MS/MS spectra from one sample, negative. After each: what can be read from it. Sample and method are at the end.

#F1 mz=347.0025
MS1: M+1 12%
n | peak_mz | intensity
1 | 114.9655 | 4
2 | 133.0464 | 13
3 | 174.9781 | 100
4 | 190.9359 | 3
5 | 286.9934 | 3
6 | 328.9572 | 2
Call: Likely inorganic or metal-containing ion. This scan alone may not settle the call. (p = 0.78). RT = 18.8 min Collision energy 35.

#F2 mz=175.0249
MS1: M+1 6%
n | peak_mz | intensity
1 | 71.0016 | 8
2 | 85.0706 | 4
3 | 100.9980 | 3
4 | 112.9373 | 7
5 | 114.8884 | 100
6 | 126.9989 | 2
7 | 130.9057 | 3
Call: Best ion formula, uncertain: C6H7O6-. Much of the strong signal is not assigned to this ion. RT = 18.8 min Collision energy 35.

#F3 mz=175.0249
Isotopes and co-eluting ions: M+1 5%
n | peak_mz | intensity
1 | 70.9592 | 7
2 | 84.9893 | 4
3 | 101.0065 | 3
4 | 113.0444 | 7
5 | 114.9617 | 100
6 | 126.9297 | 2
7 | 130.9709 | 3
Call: Best ion formula, uncertain: C6H7O6-. Much of the strong signal is not assigned to this ion. RT = 18.9 min Collision energy 35.

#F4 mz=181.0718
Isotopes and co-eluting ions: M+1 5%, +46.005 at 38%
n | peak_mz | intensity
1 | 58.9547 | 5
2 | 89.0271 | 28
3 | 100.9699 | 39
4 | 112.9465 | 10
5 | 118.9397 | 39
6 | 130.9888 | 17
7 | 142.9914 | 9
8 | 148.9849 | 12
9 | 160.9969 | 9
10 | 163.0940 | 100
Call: Best ion formula, uncertain: C6H13O6-. Much of the strong signal is not assigned to this ion. RT = 18.9 min Collision energy 35.

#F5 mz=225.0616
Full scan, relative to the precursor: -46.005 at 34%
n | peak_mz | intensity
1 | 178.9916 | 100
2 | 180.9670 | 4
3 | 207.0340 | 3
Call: Best ion formula, uncertain: C7H13O8-. Much of the strong signal is not assigned to this ion. RT = 19.1 min Collision energy 35.

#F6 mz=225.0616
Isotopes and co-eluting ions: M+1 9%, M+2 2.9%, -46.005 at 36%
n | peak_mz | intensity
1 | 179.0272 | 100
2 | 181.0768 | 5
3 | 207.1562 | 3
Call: Best ion formula, uncertain: C7H13O8-. Another ion of the same compound would help confirm this. Much of the strong signal is not assigned to this ion. RT = 19.1 min Collision energy 35.

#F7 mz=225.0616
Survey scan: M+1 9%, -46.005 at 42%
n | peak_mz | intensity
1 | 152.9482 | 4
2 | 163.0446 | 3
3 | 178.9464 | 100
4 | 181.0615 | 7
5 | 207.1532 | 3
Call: Best ion formula, uncertain: C7H13O8-. This scan alone may not settle the call. Much of the strong signal is not assigned to this ion. RT = 19.2 min Collision energy 35.

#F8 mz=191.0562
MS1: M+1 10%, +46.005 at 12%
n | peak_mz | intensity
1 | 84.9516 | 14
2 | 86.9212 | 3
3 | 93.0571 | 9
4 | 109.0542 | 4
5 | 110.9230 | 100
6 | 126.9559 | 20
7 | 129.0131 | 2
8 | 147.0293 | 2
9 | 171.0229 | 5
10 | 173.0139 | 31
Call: Best ion formula, uncertain: C7H11O6-. This scan alone may not settle the call. Much of the strong signal is not assigned to this ion. RT = 19.2 min Collision energy 35.

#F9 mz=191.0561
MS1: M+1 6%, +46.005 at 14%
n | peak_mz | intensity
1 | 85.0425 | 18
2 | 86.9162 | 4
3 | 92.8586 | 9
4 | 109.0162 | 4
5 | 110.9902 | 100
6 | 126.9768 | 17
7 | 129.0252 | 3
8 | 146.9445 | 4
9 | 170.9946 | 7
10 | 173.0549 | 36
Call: Best ion formula, uncertain: C7H11O6-. This scan alone may not settle the call. Much of the strong signal is not assigned to this ion. RT = 19.2 min Collision energy 35.

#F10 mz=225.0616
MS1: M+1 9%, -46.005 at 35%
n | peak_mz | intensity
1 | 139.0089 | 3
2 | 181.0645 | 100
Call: Best ion formula, uncertain: C7H13O8-. This scan alone may not settle the call. Much of the strong signal is not assigned to this ion. RT = 19.2 min Collision energy 35.

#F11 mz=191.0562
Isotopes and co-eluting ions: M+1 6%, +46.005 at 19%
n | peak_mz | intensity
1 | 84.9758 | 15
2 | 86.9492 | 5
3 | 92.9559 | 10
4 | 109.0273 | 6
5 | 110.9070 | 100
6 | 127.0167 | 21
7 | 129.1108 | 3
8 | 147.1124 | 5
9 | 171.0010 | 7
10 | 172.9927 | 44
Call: Best ion formula, uncertain: C7H11O6-. Much of the strong signal is not assigned to this ion. RT = 19.3 min Collision energy 35.

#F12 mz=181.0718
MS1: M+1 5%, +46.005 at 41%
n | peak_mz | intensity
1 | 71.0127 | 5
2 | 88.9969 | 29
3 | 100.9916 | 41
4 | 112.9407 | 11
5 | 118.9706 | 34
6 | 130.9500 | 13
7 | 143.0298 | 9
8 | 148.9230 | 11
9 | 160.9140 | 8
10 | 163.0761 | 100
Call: Best ion formula, uncertain: C6H13O6-. Much of the strong signal is not assigned to this ion. RT = 19.4 min Collision energy 35.

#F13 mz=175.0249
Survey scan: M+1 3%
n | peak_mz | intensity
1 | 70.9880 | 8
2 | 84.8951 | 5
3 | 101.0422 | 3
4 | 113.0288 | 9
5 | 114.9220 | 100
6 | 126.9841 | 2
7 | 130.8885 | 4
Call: Best ion formula, uncertain: C6H7O6-. Much of the strong signal is not assigned to this ion. RT = 19.4 min Collision energy 35.

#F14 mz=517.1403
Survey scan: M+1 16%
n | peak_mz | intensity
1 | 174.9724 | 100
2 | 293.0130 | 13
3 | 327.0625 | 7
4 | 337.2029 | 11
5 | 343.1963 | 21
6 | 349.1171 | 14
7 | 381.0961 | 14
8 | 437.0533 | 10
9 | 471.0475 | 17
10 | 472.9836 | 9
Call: Best ion formula, uncertain: C18H29O17-. This scan alone may not settle the call. RT = 19.5 min Collision energy 35.

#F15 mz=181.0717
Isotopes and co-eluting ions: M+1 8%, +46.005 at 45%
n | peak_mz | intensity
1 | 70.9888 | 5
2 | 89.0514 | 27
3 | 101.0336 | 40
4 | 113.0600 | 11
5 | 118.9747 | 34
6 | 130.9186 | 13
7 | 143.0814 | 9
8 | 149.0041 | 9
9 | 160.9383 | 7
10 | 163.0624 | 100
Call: Mass differences fit H2O to 163.0624. C6H13O6-; most likely C6H14O6 as [M-H]-. No structure assigned. Much of the strong signal is not assigned to this ion. RT = 19.5 min Collision energy 35.

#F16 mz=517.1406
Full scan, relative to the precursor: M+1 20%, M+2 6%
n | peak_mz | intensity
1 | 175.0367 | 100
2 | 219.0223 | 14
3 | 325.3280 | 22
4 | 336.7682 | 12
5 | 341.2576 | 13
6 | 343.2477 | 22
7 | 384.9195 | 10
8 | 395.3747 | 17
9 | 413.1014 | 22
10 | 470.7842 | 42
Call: Best ion formula, uncertain: C18H29O17-. This scan alone may not settle the call. Much of the strong signal is not assigned to this ion. RT = 19.6 min Collision energy 35.

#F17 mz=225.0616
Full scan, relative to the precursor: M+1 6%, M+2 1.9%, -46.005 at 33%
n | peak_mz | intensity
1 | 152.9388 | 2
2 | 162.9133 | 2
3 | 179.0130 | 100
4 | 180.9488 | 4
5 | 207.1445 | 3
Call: Best ion formula, uncertain: C7H13O8-. This scan alone may not settle the call. Much of the strong signal is not assigned to this ion. RT = 19.6 min Collision energy 35.

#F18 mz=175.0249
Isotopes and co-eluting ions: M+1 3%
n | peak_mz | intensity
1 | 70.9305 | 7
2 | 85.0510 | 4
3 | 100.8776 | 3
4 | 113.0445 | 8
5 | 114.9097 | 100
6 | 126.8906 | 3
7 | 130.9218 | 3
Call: Best ion formula, uncertain: C6H7O6-. This scan alone may not settle the call. Much of the strong signal is not assigned to this ion. RT = 19.7 min Collision energy 35.

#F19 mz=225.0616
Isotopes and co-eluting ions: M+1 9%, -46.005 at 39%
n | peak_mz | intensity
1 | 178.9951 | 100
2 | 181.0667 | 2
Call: Ion formula C7H13O8-; adduct and structure open. This scan alone may not settle the call. Much of the strong signal is not assigned to this ion. RT = 19.7 min Collision energy 35.

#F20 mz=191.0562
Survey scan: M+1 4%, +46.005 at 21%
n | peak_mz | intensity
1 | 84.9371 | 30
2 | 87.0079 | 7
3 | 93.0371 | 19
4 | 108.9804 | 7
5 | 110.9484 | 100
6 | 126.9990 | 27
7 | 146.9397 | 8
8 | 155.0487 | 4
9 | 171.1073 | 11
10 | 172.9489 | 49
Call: Best ion formula, uncertain: C7H11O6-. This scan alone may not settle the call. Much of the strong signal is not assigned to this ion. RT = 19.8 min Collision energy 35.

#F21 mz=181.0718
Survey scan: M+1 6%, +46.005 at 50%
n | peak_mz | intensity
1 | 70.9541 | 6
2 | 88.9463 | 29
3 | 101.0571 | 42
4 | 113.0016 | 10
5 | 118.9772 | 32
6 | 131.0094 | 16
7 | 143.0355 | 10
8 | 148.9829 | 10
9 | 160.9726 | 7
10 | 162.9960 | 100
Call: Best ion formula, uncertain: C6H13O6-. Much of the strong signal is not assigned to this ion. RT = 19.9 min Collision energy 35.

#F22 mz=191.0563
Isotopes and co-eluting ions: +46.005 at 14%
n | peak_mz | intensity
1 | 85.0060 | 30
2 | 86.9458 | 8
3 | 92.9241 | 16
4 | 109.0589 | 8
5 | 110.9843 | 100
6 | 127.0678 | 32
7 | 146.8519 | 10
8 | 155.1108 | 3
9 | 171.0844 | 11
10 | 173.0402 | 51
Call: Best ion formula, uncertain: C7H11O6-. This scan alone may not settle the call. Much of the strong signal is not assigned to this ion. RT = 19.9 min Collision energy 35.

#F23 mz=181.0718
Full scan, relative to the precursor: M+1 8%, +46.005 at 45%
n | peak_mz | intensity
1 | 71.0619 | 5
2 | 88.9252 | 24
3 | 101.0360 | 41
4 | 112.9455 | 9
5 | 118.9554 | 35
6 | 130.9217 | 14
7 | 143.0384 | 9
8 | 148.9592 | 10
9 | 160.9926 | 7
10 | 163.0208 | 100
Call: Best ion formula, uncertain: C6H13O6-. This scan alone may not settle the call. Much of the strong signal is not assigned to this ion. RT = 20.0 min Collision energy 35.

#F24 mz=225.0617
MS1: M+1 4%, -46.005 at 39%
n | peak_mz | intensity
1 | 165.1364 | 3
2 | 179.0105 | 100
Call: Best ion formula, uncertain: C7H13O8-. This scan alone may not settle the call. Much of the strong signal is not assigned to this ion. RT = 20.2 min Collision energy 35.

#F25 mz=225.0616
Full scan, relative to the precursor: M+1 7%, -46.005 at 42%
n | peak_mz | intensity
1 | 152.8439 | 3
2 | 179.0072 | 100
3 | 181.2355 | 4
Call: Best ion formula, uncertain: C7H13O8-. This scan alone may not settle the call. Much of the strong signal is not assigned to this ion. RT = 20.3 min Collision energy 35.

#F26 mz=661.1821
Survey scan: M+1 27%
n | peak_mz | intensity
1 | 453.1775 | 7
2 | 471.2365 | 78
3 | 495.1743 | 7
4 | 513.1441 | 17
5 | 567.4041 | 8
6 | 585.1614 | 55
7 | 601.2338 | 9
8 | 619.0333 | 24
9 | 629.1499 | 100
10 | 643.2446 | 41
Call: Best ion formula, uncertain: C24H37O21-. Another ion of the same compound would help confirm this. Much of the strong signal is not assigned to this ion. RT = 20.3 min Collision energy 35.

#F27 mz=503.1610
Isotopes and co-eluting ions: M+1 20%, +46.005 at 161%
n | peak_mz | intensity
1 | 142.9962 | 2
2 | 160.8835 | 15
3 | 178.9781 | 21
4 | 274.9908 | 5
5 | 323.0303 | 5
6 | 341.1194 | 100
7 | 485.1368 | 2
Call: Best ion formula, uncertain: C18H31O16-. Another ion of the same compound would help confirm this. Much of the strong signal is not assigned to this ion. RT = 20.3 min Collision energy 35.

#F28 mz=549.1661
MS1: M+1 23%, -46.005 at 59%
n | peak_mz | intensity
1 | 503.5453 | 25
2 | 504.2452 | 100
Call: Best ion formula, uncertain: C19H33O18-. This scan alone may not settle the call. Much of the strong signal is not assigned to this ion. RT = 20.4 min Collision energy 35.

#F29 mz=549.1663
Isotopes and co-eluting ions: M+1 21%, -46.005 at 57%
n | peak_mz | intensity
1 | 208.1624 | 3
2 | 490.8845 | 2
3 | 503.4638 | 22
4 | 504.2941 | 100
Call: Best ion formula, uncertain: C19H33O18-. This scan alone may not settle the call. Much of the strong signal is not assigned to this ion. RT = 20.5 min Collision energy 35.

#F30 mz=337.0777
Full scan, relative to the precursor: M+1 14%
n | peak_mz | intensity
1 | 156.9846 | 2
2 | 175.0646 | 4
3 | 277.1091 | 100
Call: Best ion formula, uncertain: C12H17O11-. This scan alone may not settle the call. Much of the strong signal is not assigned to this ion. RT = 20.8 min Collision energy 35.

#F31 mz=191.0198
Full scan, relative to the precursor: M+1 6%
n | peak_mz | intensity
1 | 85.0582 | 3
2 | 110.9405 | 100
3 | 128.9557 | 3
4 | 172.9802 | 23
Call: Ion formula C6H7O7-; adduct and structure open. This scan alone may not settle the call. Much of the strong signal is not assigned to this ion. RT = 20.9 min Collision energy 35.

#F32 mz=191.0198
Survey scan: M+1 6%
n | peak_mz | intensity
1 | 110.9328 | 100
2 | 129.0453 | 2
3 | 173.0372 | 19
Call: Ion formula C6H7O7-; adduct and structure open. This scan alone may not settle the call. Much of the strong signal is not assigned to this ion. RT = 20.9 min Collision energy 35.

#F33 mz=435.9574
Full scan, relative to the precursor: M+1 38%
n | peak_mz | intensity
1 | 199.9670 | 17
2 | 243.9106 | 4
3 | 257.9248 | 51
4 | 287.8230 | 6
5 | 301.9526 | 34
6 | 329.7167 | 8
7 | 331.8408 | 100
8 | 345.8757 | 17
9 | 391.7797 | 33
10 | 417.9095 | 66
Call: Likely inorganic or metal-containing ion. (p = 0.65). RT = 21.1 min Collision energy 35.

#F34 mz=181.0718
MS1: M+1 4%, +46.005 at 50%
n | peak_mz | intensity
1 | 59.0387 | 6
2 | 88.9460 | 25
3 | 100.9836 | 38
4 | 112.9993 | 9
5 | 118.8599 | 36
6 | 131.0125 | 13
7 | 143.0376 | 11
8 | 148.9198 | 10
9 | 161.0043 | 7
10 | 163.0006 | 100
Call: Best ion formula, uncertain: C6H13O6-. Much of the strong signal is not assigned to this ion. RT = 21.2 min Collision energy 35.

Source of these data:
Listed for the study as a whole: Petroselinum crispum, blank sample
Mass spectrometer: LTQ-FT (Thermo Fisher Scientific)
Run details: organism: Petroselinum crispum; tissue: shoot; treatment: greenhouse grown, 15N labeled; cultivar: Paramount
Project: LC-MS analysis of parsley
